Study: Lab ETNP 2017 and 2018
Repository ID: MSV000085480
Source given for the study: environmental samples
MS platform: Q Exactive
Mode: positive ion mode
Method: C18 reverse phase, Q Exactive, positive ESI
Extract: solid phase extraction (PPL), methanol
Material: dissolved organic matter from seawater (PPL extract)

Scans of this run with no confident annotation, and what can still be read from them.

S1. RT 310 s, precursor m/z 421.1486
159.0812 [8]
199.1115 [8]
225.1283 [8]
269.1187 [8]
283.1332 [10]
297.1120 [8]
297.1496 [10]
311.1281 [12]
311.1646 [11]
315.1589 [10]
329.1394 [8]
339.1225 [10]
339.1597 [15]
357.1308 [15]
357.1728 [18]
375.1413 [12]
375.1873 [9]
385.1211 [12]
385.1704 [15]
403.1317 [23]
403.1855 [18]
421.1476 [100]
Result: Ion formula probably C21H25O9+. This scan alone may not settle the call.
Assigned peaks: 159.0812: C11H11O+; 199.1115: C14H15O+; 225.1283: C16H17O+; 283.1332: C18H19O3+; 297.1120: C18H17O4+; 297.1496: C19H21O3+; 311.1281: C19H19O4+; 315.1589: C19H23O4+; 329.1394: C19H21O5+ (loss of C2H4O4); 339.1225: C20H19O5+ (loss of CH6O4); 421.1476: precursor

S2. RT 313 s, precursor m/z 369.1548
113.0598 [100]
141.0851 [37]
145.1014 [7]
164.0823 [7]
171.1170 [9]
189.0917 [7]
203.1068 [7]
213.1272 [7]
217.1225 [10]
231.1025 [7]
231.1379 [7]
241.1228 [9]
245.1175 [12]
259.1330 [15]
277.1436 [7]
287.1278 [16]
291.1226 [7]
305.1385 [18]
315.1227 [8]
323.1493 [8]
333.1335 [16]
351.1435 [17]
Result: Ion formula probably C18H25O8+.
Assigned peaks: 113.0598: C6H9O2+; 145.1014: C11H13+; 171.1170: C13H15+; 189.0917: C12H13O2+; 203.1068: C13H15O2+; 213.1272: C15H17O+; 217.1225: C14H17O2+; 231.1025: C14H15O3+; 231.1379: C15H19O2+; 241.1228: C16H17O2+; 245.1175: C15H17O3+; 259.1330: C16H19O3+; 277.1436: C16H21O4+ (loss of C2H4O4); 287.1278: C17H19O4+ (loss of CH6O4); 291.1226: C16H19O5+ (loss of C2H6O3); 305.1385: C17H21O5+ (loss of CH2O2 + H2O); 315.1227: C18H19O5+ (loss of 3 H2O); 323.1493: C17H23O6+ (loss of CH2O2); 333.1335: C18H21O6+ (loss of 2 H2O); 351.1435: C18H23O7+ (loss of H2O)

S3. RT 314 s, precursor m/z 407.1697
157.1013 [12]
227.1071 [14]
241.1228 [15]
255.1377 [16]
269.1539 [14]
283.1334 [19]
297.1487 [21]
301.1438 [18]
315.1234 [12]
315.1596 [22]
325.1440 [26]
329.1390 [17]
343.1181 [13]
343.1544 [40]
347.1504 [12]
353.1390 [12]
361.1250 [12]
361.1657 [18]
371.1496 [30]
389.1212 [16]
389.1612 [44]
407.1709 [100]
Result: Ion C21H27O8+, likely [M+H]+ of C21H26O8; structure open.
Assigned peaks: 157.1013: C12H13+; 227.1071: C15H15O2+; 241.1228: C16H17O2+; 255.1377: C17H19O2+; 269.1539: C18H21O2+; 283.1334: C18H19O3+; 297.1487: C19H21O3+; 301.1438: C18H21O4+; 315.1234: C18H19O5+ (loss of C3H8O3); 315.1596: C19H23O4+ (loss of C2H4O4); 325.1440: C20H21O4+ (loss of CH6O4); 329.1390: C19H21O5+ (loss of C2H6O3); 343.1181: C19H19O6+ (loss of C2H8O2); 343.1544: C20H23O5+ (loss of CH2O2 + H2O); 353.1390: C21H21O5+ (loss of 3 H2O); 361.1657: C20H25O6+ (loss of CH2O2); 371.1496: C21H23O6+ (loss of 2 H2O); 407.1709: precursor

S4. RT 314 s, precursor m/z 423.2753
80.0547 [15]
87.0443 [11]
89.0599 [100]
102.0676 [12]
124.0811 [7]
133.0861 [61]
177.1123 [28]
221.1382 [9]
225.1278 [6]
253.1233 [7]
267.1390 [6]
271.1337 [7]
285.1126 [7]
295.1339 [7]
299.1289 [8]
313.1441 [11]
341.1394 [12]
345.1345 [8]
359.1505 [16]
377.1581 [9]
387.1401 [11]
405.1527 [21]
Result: By mass alone: 133.0861 C6H13O3+, 89.0599 C4H9O2+, 87.0443 C4H7O2+. Possible markers: 133.0861 (polyethylene glycol unit), 89.0599 (polyethylene glycol unit). Formula candidates: C24H39O6+ (43% of fragment height).

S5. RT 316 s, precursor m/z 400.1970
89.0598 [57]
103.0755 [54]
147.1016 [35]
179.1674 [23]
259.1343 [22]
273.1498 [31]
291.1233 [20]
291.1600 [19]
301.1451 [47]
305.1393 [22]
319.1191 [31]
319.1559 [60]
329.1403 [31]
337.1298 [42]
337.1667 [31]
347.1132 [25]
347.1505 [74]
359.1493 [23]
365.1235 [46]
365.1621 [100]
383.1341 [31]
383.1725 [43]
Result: Composition C19H30NO8+; not identified further.

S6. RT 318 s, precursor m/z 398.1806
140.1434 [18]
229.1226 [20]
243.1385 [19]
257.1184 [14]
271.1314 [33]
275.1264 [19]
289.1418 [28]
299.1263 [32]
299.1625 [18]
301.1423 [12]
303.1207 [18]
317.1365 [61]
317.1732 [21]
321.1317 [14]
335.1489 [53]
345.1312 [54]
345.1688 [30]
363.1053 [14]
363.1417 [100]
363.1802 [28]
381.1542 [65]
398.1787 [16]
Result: Composition C19H28NO8+; not identified further. This scan alone may not settle the call.

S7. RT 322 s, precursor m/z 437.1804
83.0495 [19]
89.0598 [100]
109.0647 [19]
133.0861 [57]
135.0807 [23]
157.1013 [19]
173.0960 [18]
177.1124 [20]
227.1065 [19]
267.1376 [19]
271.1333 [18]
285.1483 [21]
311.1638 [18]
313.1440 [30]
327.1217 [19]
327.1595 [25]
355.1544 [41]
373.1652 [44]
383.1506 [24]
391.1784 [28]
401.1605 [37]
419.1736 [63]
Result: Ion formula probably C22H29O9+.
Assigned peaks: 83.0495: C5H7O+; 89.0598: C4H9O2+; 109.0647: C7H9O+; 133.0861: C6H13O3+; 135.0807: C9H11O+; 157.1013: C12H13+; 173.0960: C12H13O+; 177.1124: C8H17O4+; 227.1065: C15H15O2+; 267.1376: C18H19O2+; 271.1333: C17H19O3+; 285.1483: C18H21O3+; 311.1638: C20H23O3+; 313.1440: C19H21O4+; 327.1595: C20H23O4+; 355.1544: C21H23O5+ (loss of CH6O4); 373.1652: C21H25O6+ (loss of CH2O2 + H2O); 401.1605: C22H25O7+ (loss of 2 H2O)

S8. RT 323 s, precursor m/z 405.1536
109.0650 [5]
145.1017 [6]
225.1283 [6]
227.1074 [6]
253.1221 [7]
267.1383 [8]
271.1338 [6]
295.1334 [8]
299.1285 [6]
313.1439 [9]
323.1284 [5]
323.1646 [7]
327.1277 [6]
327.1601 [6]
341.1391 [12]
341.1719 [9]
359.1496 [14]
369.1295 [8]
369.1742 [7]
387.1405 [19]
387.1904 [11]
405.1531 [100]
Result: Probably not a sample metabolite as such: calcium adduct ion, CaC15H29N2O8+.

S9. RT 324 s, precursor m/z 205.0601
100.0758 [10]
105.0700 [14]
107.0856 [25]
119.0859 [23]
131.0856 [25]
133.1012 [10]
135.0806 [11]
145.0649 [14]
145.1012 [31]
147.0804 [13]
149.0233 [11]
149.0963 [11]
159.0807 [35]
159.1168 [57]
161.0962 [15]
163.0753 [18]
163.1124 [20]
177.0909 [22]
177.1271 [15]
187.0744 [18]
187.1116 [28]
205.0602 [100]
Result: Composition C6H15NaO4P+; not identified further. Another ion of the same compound would help confirm this. Some main peaks are unassigned, so the spectrum may be mixed.

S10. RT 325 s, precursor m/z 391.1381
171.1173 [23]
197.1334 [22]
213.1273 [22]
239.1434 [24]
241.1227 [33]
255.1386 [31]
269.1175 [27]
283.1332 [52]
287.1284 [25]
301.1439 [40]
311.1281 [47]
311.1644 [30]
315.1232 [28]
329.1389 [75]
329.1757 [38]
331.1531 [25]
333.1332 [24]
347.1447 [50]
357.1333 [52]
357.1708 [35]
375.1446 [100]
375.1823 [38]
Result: Ion formula probably C20H23O8+. Another ion of the same compound would help confirm this.
Assigned peaks: 171.1173: C13H15+; 197.1334: C15H17+; 213.1273: C15H17O+; 239.1434: C17H19O+; 241.1227: C16H17O2+; 255.1386: C17H19O2+; 269.1175: C17H17O3+; 283.1332: C18H19O3+; 287.1284: C17H19O4+; 301.1439: C18H21O4+ (loss of C2H2O4); 311.1281: C19H19O4+ (loss of CH4O4); 315.1232: C18H19O5+ (loss of C2H4O3); 329.1389: C19H21O5+ (loss of CH2O3); 333.1332: C18H21O6+ (loss of C2H2O2)

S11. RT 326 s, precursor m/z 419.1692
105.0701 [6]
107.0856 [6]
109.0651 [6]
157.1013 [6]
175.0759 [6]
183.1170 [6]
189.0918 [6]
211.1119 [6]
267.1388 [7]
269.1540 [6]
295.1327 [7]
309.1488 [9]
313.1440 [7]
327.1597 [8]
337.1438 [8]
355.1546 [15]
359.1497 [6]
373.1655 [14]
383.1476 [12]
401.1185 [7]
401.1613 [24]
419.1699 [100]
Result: Composition C22H27O8+; not identified further.
Assigned peaks: 105.0701: C8H9+; 107.0856: C8H11+; 109.0651: C7H9O+; 157.1013: C12H13+; 175.0759: C11H11O2+; 183.1170: C14H15+; 189.0918: C12H13O2+; 211.1119: C15H15O+; 267.1388: C18H19O2+; 269.1540: C18H21O2+; 295.1327: C19H19O3+; 309.1488: C20H21O3+; 313.1440: C19H21O4+; 327.1597: C20H23O4+ (loss of C2H4O4); 337.1438: C21H21O4+ (loss of CH6O4); 355.1546: C21H23O5+ (loss of CH2O2 + H2O); 359.1497: C20H23O6+ (loss of C2H4O2); 373.1655: C21H25O6+ (loss of CH2O2); 419.1699: precursor

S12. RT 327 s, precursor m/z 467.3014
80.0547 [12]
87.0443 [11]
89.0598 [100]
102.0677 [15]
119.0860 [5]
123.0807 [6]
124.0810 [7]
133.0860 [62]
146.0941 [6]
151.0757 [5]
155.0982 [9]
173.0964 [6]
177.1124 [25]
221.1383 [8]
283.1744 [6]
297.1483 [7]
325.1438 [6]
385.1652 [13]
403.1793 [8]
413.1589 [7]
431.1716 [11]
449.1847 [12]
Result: By mass alone: 151.0757 C9H11O2+, 133.0860 C6H13O3+, 123.0807 C8H11O+, 119.0860 C9H11+, 89.0598 C4H9O2+, 87.0443 C4H7O2+. Possible markers: 133.0860 (polyethylene glycol unit), 89.0598 (polyethylene glycol unit). Formula candidates: C26H43O7+ (55% of fragment height).

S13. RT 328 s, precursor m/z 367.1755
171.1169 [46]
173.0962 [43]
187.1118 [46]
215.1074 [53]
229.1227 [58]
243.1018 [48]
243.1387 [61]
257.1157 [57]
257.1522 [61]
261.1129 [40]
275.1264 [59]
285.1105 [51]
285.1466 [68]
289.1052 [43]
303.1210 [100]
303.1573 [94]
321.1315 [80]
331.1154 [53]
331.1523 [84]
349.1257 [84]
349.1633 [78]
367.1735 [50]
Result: Ion formula probably C19H27O7+. This scan alone may not settle the call.

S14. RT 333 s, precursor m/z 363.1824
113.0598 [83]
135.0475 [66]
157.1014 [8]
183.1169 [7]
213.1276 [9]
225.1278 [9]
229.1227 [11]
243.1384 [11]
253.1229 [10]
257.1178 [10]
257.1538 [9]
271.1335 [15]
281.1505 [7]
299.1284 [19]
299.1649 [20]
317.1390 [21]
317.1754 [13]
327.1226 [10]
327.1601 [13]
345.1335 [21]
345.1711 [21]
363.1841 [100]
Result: Neutral losses: H2O to 345.1711. By mass alone: 157.1014 C12H13+, 113.0598 C6H9O2+.

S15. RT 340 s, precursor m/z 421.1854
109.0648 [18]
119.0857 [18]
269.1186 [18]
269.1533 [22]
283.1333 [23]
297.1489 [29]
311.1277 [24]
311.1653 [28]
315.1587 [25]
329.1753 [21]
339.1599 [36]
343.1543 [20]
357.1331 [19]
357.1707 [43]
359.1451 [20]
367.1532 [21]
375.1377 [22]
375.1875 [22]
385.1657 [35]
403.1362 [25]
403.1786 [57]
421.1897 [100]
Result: Ion C22H29O8+, likely [M+H]+ of C22H28O8; structure open.
Assigned peaks: 109.0648: C7H9O+; 119.0857: C9H11+; 269.1533: C18H21O2+; 283.1333: C18H19O3+; 297.1489: C19H21O3+; 311.1277: C19H19O4+; 311.1653: C20H23O3+; 315.1587: C19H23O4+; 329.1753: C20H25O4+ (loss of C2H4O4); 339.1599: C21H23O4+ (loss of CH6O4); 343.1543: C20H23O5+ (loss of C2H6O3); 357.1331: C20H21O6+ (loss of C2H8O2); 357.1707: C21H25O5+ (loss of CH2O2 + H2O); 385.1657: C22H25O6+ (loss of 2 H2O); 421.1897: precursor

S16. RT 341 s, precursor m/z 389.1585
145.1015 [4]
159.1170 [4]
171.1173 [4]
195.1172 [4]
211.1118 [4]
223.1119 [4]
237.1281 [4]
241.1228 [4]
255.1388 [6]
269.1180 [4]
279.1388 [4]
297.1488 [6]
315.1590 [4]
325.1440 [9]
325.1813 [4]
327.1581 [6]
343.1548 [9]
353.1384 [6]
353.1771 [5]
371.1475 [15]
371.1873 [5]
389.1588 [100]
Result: Ion formula probably C19H26NaO7+. Another ion of the same compound would help confirm this.
Assigned peaks: 145.1015: C11H13+; 159.1170: C12H15+; 171.1173: C13H15+; 195.1172: C15H15+; 211.1118: C15H15O+; 223.1119: C16H15O+; 237.1281: C17H17O+; 241.1228: C16H17O2+; 255.1388: C17H19O2+; 269.1180: C17H17O3+; 297.1488: C19H21O3+ (loss of H5NaO4); 315.1590: C19H23O4+ (loss of H3NaO3); 327.1581: C18H24NaO4+ (loss of CH2O3); 371.1475: C19H24NaO6+ (loss of H2O); 389.1588: precursor

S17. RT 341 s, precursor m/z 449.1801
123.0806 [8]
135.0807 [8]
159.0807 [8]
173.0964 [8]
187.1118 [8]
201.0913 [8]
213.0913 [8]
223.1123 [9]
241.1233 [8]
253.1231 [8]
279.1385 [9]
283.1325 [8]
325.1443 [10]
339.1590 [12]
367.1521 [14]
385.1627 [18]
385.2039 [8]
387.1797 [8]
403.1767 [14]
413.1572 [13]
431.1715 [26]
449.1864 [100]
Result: By mass alone: 135.0807 C9H11O+, 123.0806 C8H11O+.

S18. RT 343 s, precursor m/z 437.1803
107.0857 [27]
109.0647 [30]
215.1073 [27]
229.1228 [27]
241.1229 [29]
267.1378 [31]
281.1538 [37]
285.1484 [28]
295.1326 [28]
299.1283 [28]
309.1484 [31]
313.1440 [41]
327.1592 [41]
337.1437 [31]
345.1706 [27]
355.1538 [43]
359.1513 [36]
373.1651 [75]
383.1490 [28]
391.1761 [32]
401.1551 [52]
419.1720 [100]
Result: Neutral losses: CH2O2 to 391.1761, 3 H2O to 383.1490, CH2O2 + H2O to 373.1651. By mass alone: 109.0647 C7H9O+, 107.0857 C8H11+.

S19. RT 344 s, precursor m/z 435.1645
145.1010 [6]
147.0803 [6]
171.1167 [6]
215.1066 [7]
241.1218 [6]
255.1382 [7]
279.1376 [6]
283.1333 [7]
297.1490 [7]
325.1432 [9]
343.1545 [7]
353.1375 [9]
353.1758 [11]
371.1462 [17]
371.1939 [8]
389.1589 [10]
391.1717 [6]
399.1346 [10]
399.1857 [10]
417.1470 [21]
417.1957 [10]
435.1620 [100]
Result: Neutral losses: CH2O2 to 389.1589. By mass alone: 171.1167 C13H15+, 147.0803 C10H11O+, 145.1010 C11H13+.

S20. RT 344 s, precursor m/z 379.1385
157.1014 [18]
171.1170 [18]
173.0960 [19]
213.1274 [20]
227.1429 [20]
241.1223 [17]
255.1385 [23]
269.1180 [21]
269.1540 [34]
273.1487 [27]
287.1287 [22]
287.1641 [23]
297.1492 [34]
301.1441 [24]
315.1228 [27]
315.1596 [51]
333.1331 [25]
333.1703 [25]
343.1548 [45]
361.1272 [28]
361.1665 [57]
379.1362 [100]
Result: Neutral losses: H2O to 361.1272, CH2O2 to 333.1331, CH2O2 + H2O to 315.1228. By mass alone: 173.0960 C12H13O+, 171.1170 C13H15+, 157.1014 C12H13+.

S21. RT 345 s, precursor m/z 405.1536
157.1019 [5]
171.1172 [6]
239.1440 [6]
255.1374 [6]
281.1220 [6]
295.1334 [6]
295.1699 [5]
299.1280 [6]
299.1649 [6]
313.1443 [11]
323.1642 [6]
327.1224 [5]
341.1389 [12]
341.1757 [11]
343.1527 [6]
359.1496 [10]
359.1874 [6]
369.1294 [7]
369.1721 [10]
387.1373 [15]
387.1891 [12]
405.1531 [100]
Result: Ion formula probably C21H25O8+. This scan alone may not settle the call.
Assigned peaks: 157.1019: C12H13+; 171.1172: C13H15+; 239.1440: C17H19O+; 255.1374: C17H19O2+; 295.1334: C19H19O3+; 299.1280: C18H19O4+; 299.1649: C19H23O3+; 313.1443: C19H21O4+ (loss of C2H4O4); 327.1224: C19H19O5+ (loss of C2H6O3); 341.1389: C20H21O5+ (loss of CH2O2 + H2O); 359.1496: C20H23O6+ (loss of CH2O2); 405.1531: precursor

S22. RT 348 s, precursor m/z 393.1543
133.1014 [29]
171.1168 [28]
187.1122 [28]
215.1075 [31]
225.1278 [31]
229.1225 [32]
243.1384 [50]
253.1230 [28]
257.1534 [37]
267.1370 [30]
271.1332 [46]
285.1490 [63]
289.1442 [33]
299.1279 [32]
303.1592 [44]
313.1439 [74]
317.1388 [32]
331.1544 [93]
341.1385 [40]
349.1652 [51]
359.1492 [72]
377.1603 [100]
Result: Ion formula probably C20H25O8+.
Assigned peaks: 133.1014: C10H13+; 171.1168: C13H15+; 187.1122: C13H15O+; 215.1075: C14H15O2+; 225.1278: C16H17O+; 229.1225: C15H17O2+; 243.1384: C16H19O2+; 253.1230: C17H17O2+; 257.1534: C17H21O2+; 271.1332: C17H19O3+; 285.1490: C18H21O3+; 289.1442: C17H21O4+; 299.1279: C18H19O4+ (loss of C2H6O4); 303.1592: C18H23O4+ (loss of C2H2O4); 313.1439: C19H21O4+ (loss of CH4O4); 317.1388: C18H21O5+ (loss of C2H4O3); 331.1544: C19H23O5+ (loss of CH2O3); 349.1652: C19H25O6+ (loss of CO2)
